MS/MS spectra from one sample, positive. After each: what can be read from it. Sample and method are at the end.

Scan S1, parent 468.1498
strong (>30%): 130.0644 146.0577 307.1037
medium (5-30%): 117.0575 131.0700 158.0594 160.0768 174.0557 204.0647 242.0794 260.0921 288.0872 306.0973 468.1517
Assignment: Ion formula probably C21H26NO11+. RT 4.0 min.
Fragment ions: 130.0644: C9H8N+; 158.0594: C10H8NO+; 160.0768: C10H10NO+; 174.0557: C10H8NO2+; 204.0647: C11H10NO3+; 242.0794: C14H12NO3+; 260.0921: C14H14NO4+; 288.0872: C15H14NO5+; 306.0973: C15H16NO6+; 307.1037: C12H19O9+; 468.1517: C21H26NO11+ precursor

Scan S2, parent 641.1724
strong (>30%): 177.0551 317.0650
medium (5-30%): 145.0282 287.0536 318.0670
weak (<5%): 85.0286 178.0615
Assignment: Ion C28H33O17+, likely [M+H]+ of C28H32O17; structure open. Likely class: Flavonoids. RT 4.1 min.
Fragment ions: 85.0286: C4H5O2+; 145.0282: C9H5O2+; 177.0551: C10H9O3+; 287.0536: C15H11O6+; 317.0650: C16H13O7+
Ranked candidates for C28H32O17 [M+H]+: Isorhamnetin 3-gentiobioside, COc1cc(-c2oc3cc(O)cc(O)c3c(=O)c2OC2OC(COC3OC(CO)C(O)C(O)C3O)C(O)C(O)C2O)ccc1O (0.15); RH-Mpap, COc1cc(O)c2c(=O)c(OC3OC(CO)C(O)C(O)C3OC3OC(CO)C(O)C(O)C3O)c(-c3ccc(O)c(O)c3)oc2c1 (0.05); Isorhamnetin-3,7-di-O-glucoside, COc1cc(-c2oc3cc(OC4OC(CO)C(O)C(O)C4O)cc(O)c3c(=O)c2OC2OC(CO)C(O)C(O)C2O)ccc1O (0.05); Isorhamnetin 3-sophoroside, COc1cc(-c2oc3cc(O)cc(O)c3c(=O)c2OC2OC(CO)C(O)C(O)C2OC2OC(CO)C(O)C(O)C2O)ccc1O (0.04); not listed (0.71)

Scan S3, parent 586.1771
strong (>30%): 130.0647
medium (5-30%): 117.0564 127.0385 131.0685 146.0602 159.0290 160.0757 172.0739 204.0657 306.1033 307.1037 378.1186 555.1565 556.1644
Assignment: Ion formula probably C25H32NO15+. RT 4.2 min.
Fragment ions: 127.0385: C6H7O3+; 130.0647: C9H8N+; 146.0602: C9H8NO+; 159.0290: C6H7O5+; 160.0757: C10H10NO+; 172.0739: C11H10NO+; 204.0657: C11H10NO3+; 306.1033: C8H20NO11+; 307.1037: C12H19O9+; 378.1186: C18H20NO8+; 556.1644: C24H30NO14+ (CH2O lost)

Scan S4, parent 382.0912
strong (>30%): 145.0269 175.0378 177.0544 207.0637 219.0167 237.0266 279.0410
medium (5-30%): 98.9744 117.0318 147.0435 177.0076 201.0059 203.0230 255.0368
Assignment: Formula candidates: C12H20N3O9S+, score 0.11. RT 4.2 min.

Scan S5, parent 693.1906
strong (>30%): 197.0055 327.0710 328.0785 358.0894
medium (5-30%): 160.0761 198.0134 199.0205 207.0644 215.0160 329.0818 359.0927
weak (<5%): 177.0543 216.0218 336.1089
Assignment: Ion formula probably C32H34N2NaO14+. RT 4.3 min.
Fragment ions: 160.0761: C10H10NO+; 177.0543: C10H9O3+; 336.1089: C16H18NO7+

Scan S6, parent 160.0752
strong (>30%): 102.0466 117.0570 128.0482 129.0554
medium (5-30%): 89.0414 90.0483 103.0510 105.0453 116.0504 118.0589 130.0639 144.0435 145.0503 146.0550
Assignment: Losses from the precursor: CH2O to 130.0639, CH4O to 128.0482. RT 4.4 min.

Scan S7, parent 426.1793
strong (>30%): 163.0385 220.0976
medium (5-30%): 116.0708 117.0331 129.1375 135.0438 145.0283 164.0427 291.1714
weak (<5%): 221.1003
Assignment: Low-mass fragments fit 129.1375 C7H17N2+, 116.0708 C5H10NO2+. RT 4.6 min.

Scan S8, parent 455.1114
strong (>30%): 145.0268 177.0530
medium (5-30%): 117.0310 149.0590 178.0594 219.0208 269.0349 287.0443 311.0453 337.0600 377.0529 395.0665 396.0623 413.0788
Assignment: Formula candidates: C19H23N2O9S+, score 0.11. RT 4.7 min.

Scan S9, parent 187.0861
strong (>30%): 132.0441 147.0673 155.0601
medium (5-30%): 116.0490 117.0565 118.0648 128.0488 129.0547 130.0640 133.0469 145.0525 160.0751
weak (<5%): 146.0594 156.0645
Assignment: [M+H]+ of C11H10N2O; a weak lead is Caulilexin C, COn1cc(CC#N)c2ccccc21 or something close to it. Likely class: Indoles and derivatives. RT 5.5 min.
Fragment ions: 116.0490: C8H6N+ (C3H5NO lost); 118.0648: C8H8N+ (C3H3NO lost); 128.0488: C9H6N+ (C2H5NO lost); 130.0640: C9H8N+ (C2H3NO lost); 132.0441: C8H6NO+ (C3H5N lost); 146.0594: C9H8NO+ (C2H3N lost); 155.0601: C10H7N2+ (CH4O lost); 160.0751: C10H10NO+ (HCN lost)
Ranked candidates for C11H10N2O [M+H]+: Caulilexin C, COn1cc(CC#N)c2ccccc21 (0.27); not listed (0.73)

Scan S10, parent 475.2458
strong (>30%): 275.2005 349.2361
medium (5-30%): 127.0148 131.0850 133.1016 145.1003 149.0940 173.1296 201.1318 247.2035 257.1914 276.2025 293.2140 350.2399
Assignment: Low-mass fragments fit 133.1016 C10H13+. RT 5.7 min.

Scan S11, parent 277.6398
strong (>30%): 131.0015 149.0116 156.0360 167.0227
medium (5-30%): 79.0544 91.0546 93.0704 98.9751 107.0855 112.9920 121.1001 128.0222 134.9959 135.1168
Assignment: Not annotated. RT 6.8 min.

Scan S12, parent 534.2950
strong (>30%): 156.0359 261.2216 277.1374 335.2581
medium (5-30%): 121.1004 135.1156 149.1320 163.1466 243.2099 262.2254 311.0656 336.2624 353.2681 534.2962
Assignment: Unassigned. RT 6.8 min.

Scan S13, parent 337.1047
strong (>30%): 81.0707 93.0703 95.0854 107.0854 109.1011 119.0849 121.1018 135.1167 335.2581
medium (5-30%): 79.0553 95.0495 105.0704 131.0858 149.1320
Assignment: Ion formula probably C18H18NaO5+. The call may need more than this one scan. RT 7.0 min.
Fragment ions: 79.0553: C6H7+; 81.0707: C6H9+; 93.0703: C7H9+; 95.0495: C6H7O+; 95.0854: C7H11+; 105.0704: C8H9+; 107.0854: C8H11+; 109.1011: C8H13+; 119.0849: C9H11+; 121.1018: C9H13+; 131.0858: C10H11+; 135.1167: C10H15+

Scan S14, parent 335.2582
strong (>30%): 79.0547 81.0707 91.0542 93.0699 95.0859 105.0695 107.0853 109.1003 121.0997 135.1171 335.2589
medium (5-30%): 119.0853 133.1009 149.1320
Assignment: A weak lead: MG 18:3, C21H36O4, [M+H-H2O]+. RT 7.0 min.
Fragment ions: 79.0547: C6H7+; 81.0707: C6H9+; 91.0542: C7H7+; 93.0699: C7H9+; 95.0859: C7H11+; 105.0695: C8H9+; 107.0853: C8H11+; 109.1003: C8H13+; 119.0853: C9H11+; 121.0997: C9H13+; 133.1009: C10H13+; 135.1171: C10H15+; 149.1320: C11H17+; 335.2589: C21H35O3+ precursor

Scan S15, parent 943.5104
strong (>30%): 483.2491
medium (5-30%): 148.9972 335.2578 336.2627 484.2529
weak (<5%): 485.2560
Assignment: [2M+Na]+ of C23H41O7P; a weak lead is CCC=CCC=CCC=CCCCCCCCC(=O)OCC(O)COP(=O)(O)OCC or something close to it. Likely class: Glycerophospholipids. Another ion of the same compound would help confirm this. RT 7.1 min.
Fragment ions: 148.9972: C2H7NaO4P+

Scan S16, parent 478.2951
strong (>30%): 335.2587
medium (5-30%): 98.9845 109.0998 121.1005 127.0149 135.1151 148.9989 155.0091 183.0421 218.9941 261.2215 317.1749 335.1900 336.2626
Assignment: [M+NH4]+ of C23H41O7P; a weak lead is CCC=CCC=CCC=CCCCCCCCC(=O)OCC(O)COP(=O)(O)OCC or something close to it. RT 7.1 min.
Fragment ions: 98.9845: H4O4P+; 109.0998: C8H13+; 121.1005: C9H13+; 127.0149: C2H8O4P+; 135.1151: C10H15+; 148.9989: C4H6O4P+; 155.0091: C3H8O5P+; 261.2215: C18H29O+; 335.2587: C21H35O3+
Ranked candidates for C23H41O7P [M+NH4]+: CCC=CCC=CCC=CCCCCCCCC(=O)OCC(O)COP(=O)(O)OCC (0.55); not listed (0.45)

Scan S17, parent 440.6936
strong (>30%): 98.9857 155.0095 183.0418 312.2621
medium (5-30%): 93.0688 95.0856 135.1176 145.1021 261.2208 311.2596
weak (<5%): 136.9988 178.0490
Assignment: Low-mass fragments fit 135.1176 C10H15+, 95.0856 C7H11+. RT 7.2 min.

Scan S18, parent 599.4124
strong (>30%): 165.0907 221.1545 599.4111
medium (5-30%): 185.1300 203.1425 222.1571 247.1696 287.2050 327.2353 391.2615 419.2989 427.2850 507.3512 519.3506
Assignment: Ion formula probably C40H55O4+. Likely class: Prenol lipids. RT 7.4 min.
Fragment ions: 165.0907: C10H13O2+; 203.1425: C14H19O+; 221.1545: C14H21O2+; 247.1696: C16H23O2+; 391.2615: C27H35O2+; 427.2850: C27H39O4+; 519.3506: C34H47O4+ (C6H8 lost); 599.4111: C40H55O4+ precursor

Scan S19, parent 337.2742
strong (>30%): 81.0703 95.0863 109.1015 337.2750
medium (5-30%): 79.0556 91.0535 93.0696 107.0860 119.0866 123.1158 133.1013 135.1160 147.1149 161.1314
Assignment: A weak lead: MG 18:2, C21H38O4, [M+H-H2O]+. RT 7.4 min.
Fragment ions: 79.0556: C6H7+; 81.0703: C6H9+; 91.0535: C7H7+; 93.0696: C7H9+; 95.0863: C7H11+; 107.0860: C8H11+; 109.1015: C8H13+; 119.0866: C9H11+; 123.1158: C9H15+; 133.1013: C10H13+; 135.1160: C10H15+; 161.1314: C12H17+; 337.2750: C21H37O3+ precursor

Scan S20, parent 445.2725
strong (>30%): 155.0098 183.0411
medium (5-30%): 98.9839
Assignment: Ion formula probably C23H42O6P+. Another ion of the same compound would help confirm this. RT 7.4 min.
Fragment ions: 98.9839: H4O4P+; 155.0098: C3H8O5P+; 183.0411: C5H12O5P+

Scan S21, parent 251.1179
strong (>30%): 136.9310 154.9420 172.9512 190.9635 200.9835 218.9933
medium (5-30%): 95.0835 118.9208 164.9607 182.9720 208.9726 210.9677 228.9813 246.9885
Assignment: Reads as inorganic or metal-containing ion. RT 7.5 min.

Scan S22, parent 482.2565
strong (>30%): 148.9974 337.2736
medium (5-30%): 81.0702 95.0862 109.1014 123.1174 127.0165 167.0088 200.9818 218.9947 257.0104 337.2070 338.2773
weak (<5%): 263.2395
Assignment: Low-mass fragments fit 123.1174 C9H15+, 109.1014 C8H13+, 95.0862 C7H11+, 81.0702 C6H9+. RT 7.5 min.

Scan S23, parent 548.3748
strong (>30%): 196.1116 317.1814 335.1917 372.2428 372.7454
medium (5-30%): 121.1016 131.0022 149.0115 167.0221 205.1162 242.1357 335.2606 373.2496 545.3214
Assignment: Low-mass fragments fit 121.1016 C9H13+. RT 7.8 min.

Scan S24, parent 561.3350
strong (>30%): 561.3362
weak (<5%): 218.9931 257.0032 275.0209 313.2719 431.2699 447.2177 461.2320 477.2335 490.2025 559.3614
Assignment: Ion formula C29H50N2NaO5S+; adduct and structure open. Another ion of the same compound would help confirm this. RT 8.0 min.

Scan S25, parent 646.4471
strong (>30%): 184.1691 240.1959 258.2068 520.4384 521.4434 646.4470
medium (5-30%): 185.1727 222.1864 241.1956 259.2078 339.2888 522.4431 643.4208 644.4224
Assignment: A weak lead: PC 26:2, C34H64NO8P, [M+H]+. RT 8.0 min.
Fragment ions: 184.1691: C11H22NO+; 222.1864: C14H24NO+; 240.1959: C14H26NO2+; 241.1956: C18H25+; 258.2068: C14H28NO3+; 339.2888: C21H39O3+; 520.4384: C32H58NO4+; 646.4470: C34H65NO8P+ precursor

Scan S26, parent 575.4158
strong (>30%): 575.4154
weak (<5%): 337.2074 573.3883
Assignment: Ion formula probably C29H60NaO9+. Another ion of the same compound would help confirm this. RT 8.1 min.

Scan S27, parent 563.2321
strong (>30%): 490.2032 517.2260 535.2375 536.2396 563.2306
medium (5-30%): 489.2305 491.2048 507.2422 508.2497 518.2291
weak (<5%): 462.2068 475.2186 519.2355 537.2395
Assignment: Losses from the precursor: CO to 535.2375, CH2O2 to 517.2260. Formula candidates: C33H36KN2O4+, score 0.19. RT 8.3 min.

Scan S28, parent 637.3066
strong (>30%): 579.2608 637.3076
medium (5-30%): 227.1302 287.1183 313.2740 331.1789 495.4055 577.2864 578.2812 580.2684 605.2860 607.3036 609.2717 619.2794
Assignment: Losses from the precursor: C2H4 to 609.2717, C2H4O2 to 577.2864. RT 8.3 min.

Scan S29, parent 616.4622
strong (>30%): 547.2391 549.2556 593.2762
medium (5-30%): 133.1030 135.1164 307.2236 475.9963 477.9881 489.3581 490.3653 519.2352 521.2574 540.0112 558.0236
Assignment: Unassigned. RT 8.4 min.

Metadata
Source given for the study: food metagenome
Instrument: maXis
Study design: Untargeted LC-MS/MS foodomics survey of many different foods (plants, meats, fish, teas, nuts) extracted with ethanol. Each sample is a different food item, so the design is a catalogue of food types rather than an intervention.
Sample: food type: Broccoli_raw; method: C18 RP-UHPLC, positive mode, Bruker maXis Impact; setting: food; material: Garden Broccoli from heirloom seeds; extract: ethanol
Study: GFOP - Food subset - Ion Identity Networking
